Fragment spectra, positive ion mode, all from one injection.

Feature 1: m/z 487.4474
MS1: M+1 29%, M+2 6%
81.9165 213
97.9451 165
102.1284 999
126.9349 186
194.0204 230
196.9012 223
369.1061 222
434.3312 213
Small ions: 102.1284 C6H16N+. Ranked ion formulas (unconfirmed): C28H59N2O4+ (score 0.10, explains 24%). Retention time: 2.9 min. Collision energy 25.

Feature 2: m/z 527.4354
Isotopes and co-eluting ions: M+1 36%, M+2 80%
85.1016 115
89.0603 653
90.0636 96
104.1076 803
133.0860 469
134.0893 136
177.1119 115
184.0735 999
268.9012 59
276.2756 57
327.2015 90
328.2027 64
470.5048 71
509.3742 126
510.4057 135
Small ions: 104.1076 C5H14NO+, 89.0603 C4H9O2+, 85.1016 C6H13+. Possible markers: 104.1076 (choline), 89.0603 (polyethylene glycol unit). Retention time: 1.8 min. Collision energy 25.

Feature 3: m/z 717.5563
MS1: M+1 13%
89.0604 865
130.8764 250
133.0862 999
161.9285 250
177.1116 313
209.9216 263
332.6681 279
[M+NH4]+ of C36H74O12; a weak lead is CCCCCCCCCCCCCCOCCOCCOCCOCCOCCOCCOCCOCCOCCOCCOCCO or something close to it. Likely class: Organooxygen compounds. What was isolated is the M+1 isotope of that ion. Confidence 0.63. Retention time: 2.4 min. Collision energy 25.

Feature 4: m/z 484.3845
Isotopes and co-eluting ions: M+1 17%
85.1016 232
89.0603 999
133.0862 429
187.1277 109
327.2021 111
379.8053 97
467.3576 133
Assigned ions: 327.2021 C14H31O8+, 133.0862 C6H13O3+, 89.0603 C4H9O2+, 85.1016 C6H13+. [M+NH4]+ of C24H50O8; a weak lead is CCCCCCCCCCOCCOCCOCCOCCOCCOCCOCCO or something close to it. Likely class: Organooxygen compounds. Confidence 0.63. Retention time: 1.4 min. Collision energy 25.
Possible structures for C24H50O8 [M+NH4]+ (probability): CCCCCCCCCCOCCOCCOCCOCCOCCOCCOCCO (63%) | not listed (37%)

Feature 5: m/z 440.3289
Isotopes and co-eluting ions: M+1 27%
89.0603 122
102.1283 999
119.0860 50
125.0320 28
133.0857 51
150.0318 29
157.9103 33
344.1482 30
Small ions: 119.0860 C9H11+, 102.1283 C6H16N+, 89.0603 C4H9O2+. Ranked ion formulas (unconfirmed): C25H47NO3P+ (score 0.28, explains 70%). Retention time: 1.5 min. Collision energy 25.

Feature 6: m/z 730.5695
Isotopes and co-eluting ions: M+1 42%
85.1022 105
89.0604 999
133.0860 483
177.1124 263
Peaks explained: 133.0860 C6H13O3+, 89.0604 C4H9O2+. [M+NH4]+ of C37H76O12; a weak lead is CCCCCCCCCCCCCCCOCCOCCOCCOCCOCCOCCOCCOCCOCCOCCOCCO or something close to it. Confidence 0.52. Retention time: 2.8 min. Collision energy 25.
Possible structures for C37H76O12 [M+NH4]+ (probability): CCCCCCCCCCCCCCCOCCOCCOCCOCCOCCOCCOCCOCCOCCOCCOCCO (52%) | not listed (48%)

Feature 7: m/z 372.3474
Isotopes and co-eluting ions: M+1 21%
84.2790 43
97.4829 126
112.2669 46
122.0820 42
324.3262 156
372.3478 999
Tentative composition C22H46NO3+. This scan alone may not settle the call. Retention time: 2.0 min. Collision energy 25.

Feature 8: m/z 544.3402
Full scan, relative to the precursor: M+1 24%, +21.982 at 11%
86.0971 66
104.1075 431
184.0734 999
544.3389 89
Fragments: 184.0734 C5H15NO4P+, 104.1075 C5H14NO+, 86.0971 C5H12N+. Tentatively the lipid LPC 20:4 (C28H50NO7P, [M+H]+). Confidence 0.60. Retention time: 1.4 min. Collision energy 25.

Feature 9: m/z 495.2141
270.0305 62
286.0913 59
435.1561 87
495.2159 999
Tentative composition C27H36KO6+. Another ion of the same compound would help confirm this. Retention time: 1.2 min. Collision energy 25.

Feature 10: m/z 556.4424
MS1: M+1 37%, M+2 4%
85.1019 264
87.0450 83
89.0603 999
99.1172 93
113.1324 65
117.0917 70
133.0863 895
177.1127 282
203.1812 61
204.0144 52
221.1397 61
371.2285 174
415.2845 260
Main product ions: 177.1127 C8H17O4+, 133.0863 C6H13O3+, 89.0603 C4H9O2+, 85.1019 C6H13+. [M+NH4]+ of C28H58O9; a weak lead is Octaethylene glycol monododecyl ether, CCCCCCCCCCCCOCCOCCOCCOCCOCCOCCOCCOCCO or something close to it. Likely class: Organooxygen compounds. Confidence 0.56. Retention time: 1.5 min. Collision energy 25.
Possible structures for C28H58O9 [M+NH4]+ (probability): Octaethylene glycol monododecyl ether, CCCCCCCCCCCCOCCOCCOCCOCCOCCOCCOCCOCCO (56%) | not listed (44%)

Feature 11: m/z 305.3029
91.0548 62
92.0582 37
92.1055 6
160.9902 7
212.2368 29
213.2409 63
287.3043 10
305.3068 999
The ion is C21H38N+. What was isolated is the M+1 isotope of that ion. Retention time: 1.2 min. Collision energy 25.

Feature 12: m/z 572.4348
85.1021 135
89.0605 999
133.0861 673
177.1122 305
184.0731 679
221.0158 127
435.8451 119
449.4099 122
Small ions: 89.0605 C4H9O2+, 85.1021 C6H13+. Possible markers: 89.0605 (polyethylene glycol unit). Retention time: 1.4 min. Collision energy 25.

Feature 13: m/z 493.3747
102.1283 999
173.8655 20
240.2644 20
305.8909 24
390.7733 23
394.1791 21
Small ions: 102.1283 C6H16N+. Ranked ion formulas (unconfirmed): C27H49N4O4+ (score 0.10, explains 50%). Retention time: 1.2 min. Collision energy 25.

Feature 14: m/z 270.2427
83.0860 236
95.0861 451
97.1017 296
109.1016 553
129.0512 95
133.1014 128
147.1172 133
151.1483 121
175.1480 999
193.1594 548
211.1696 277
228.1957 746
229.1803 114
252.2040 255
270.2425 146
Mass differences fit C3H6 to 228.1957. Assigned ions: 211.1696 C13H23O2+, 193.1594 C13H21O+, 109.1016 C8H13+, 97.1017 C7H13+, 95.0861 C7H11+, 83.0860 C6H11+. The ion is C16H32NO2+. Confidence 0.98. The spectrum may be mixed. Retention time: 2.9 min. Collision energy 25.

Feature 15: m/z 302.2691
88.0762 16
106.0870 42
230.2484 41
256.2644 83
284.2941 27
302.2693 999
Mass differences fit CH2O2 to 256.2644. Assigned ions: 256.2644 C16H34NO+, 230.2484 C14H32NO+, 106.0870 C4H12NO2+, 88.0762 C4H10NO+. [M+H]+ of C17H35NO3; a weak lead is CCCCCCCCCCCCCNC(C(=O)O)C(C)O or something close to it. Confidence 0.50. Retention time: 1.2 min. Collision energy 25.
Possible structures for C17H35NO3 [M+H]+ (probability): CCCCCCCCCCCCCNC(C(=O)O)C(C)O (37%) | 3-hydroxy-2-(tetradecylamino)propanoic acid, CCCCCCCCCCCCCCNC(CO)C(=O)O (9%) | not listed (54%)

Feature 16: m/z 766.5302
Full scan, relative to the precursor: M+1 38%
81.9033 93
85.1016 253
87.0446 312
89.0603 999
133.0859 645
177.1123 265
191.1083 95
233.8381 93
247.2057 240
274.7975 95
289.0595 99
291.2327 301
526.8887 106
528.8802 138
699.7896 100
Peaks explained: 291.2327 C19H31O2+, 177.1123 C8H17O4+, 133.0859 C6H13O3+, 89.0603 C4H9O2+, 87.0446 C4H7O2+, 85.1016 C6H13+. Tentatively CCCCCCCCCc1ccc(OCCOCCOCCOCCOCCOCCOCCOCCOCCOCCOCCOCCO)cc1 (C39H72O13, [M+NH4]+). Confidence 0.69. Retention time: 1.4 min. Collision energy 25.
Possible structures for C39H72O13 [M+NH4]+ (probability): CCCCCCCCCc1ccc(OCCOCCOCCOCCOCCOCCOCCOCCOCCOCCOCCOCCO)cc1 (69%) | not listed (31%)

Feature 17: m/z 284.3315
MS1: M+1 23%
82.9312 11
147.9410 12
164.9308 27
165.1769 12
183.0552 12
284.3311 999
Tentative composition C19H42N+. Retention time: 2.7 min. Collision energy 25.

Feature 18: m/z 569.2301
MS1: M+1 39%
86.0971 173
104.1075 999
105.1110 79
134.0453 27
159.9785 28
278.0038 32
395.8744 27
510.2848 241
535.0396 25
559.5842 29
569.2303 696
Small ions: 104.1075 C5H14NO+, 86.0971 C5H12N+. Possible markers: 104.1075 (choline), 86.0971 (leucine or isoleucine immonium). Retention time: 1.8 min. Collision energy 25.

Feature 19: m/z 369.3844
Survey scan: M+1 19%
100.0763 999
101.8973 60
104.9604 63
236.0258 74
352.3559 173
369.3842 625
Tentative composition C23H49N2O+. Confidence 0.87. Retention time: 2.6 min. Collision energy 25.
Possible structures for C23H48N2O [M+H]+ (probability): N-[2-[heptadecyl(methyl)amino]ethyl]-N-methylacetamide, CCCCCCCCCCCCCCCCCN(C)CCN(C)C(C)=O (12%) | 4-amino-N-octadecylpentanamide, CCCCCCCCCCCCCCCCCCNC(=O)CCC(C)N (4%) | not listed (84%)

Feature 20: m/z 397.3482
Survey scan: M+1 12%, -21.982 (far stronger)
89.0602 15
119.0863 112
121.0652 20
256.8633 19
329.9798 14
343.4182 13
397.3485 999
Small ions: 121.0652 C8H9O+, 119.0863 C9H11+, 89.0602 C4H9O2+. Retention time: 1.6 min. Collision energy 25.

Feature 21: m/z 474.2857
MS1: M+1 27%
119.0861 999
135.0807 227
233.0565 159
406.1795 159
Assigned ions: 135.0807 C9H11O+, 119.0861 C9H11+. Tentative composition C27H40NO6+. Confidence 0.81. Retention time: 2.1 min. Collision energy 25.

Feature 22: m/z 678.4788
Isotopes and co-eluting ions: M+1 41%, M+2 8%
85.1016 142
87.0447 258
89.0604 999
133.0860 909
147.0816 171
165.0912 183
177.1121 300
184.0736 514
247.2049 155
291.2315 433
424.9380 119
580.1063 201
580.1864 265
Small ions: 89.0604 C4H9O2+, 87.0447 C4H7O2+, 85.1016 C6H13+. Possible markers: 89.0604 (polyethylene glycol unit). Retention time: 1.5 min. Collision energy 25.

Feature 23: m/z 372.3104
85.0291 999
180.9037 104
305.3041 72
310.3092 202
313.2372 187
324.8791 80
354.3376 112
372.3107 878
Mass differences fit C3H9N to 313.2372. Tentative composition C21H42NO4+. Confidence 0.61. Retention time: 1.3 min. Collision energy 25.

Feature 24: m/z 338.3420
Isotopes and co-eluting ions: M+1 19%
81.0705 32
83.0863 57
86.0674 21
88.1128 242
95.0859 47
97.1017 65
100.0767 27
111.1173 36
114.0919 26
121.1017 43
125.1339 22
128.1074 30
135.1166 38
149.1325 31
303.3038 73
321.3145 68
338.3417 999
Fragment formulas: 97.1017 C7H13+, 95.0859 C7H11+, 88.1128 C5H14N+, 83.0863 C6H11+. Likely the lipid FA 22:1 amide (C22H43NO, [M+H]+). Confidence 0.83. Retention time: 2.3 min. Collision energy 25.

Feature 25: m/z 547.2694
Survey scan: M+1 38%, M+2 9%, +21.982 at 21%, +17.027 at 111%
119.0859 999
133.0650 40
Small ions: 119.0859 C9H11+. Ranked ion formulas (unconfirmed): C33H39O7+ (score 0.76, explains 86%). Top candidate: [M+H]+ of C33H38O7. Retention time: 1.4 min. Collision energy 25.

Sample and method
Source: Homo sapiens
MS platform: Thermo Q Exactive Orbitrap
This injection: blank injection
Strain: RCC4
Method: positive ion mode
Material: renal cancer cells
Genotype: control shRNA (shNC)
Extract: methanol-chloroform lipid extraction
Medium: DMEM with 10% fetal bovine serum
Title: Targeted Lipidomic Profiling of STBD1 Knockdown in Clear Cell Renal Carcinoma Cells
